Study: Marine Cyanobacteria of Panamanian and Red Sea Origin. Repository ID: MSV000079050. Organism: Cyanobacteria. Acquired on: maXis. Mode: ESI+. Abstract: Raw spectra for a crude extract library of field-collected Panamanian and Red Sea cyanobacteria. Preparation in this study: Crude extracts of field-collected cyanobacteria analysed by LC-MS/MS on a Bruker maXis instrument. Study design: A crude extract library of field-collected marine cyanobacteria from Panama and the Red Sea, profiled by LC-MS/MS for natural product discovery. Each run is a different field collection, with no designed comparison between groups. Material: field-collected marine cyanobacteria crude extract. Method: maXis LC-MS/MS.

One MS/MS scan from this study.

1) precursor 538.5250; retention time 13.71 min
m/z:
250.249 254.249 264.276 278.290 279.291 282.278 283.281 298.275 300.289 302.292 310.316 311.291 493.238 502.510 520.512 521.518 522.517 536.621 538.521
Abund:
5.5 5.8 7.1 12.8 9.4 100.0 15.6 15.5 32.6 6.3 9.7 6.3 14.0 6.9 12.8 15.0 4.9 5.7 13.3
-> Tentative composition C34H68NO3+.
Peak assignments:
538.521 C34H68NO3+ precursor
520.512 C34H66NO2+ (H2O lost)
311.291 C20H39O2+
300.289 C18H38NO2+
298.275 C18H36NO2+
282.278 C18H36NO+
254.249 C16H32NO+
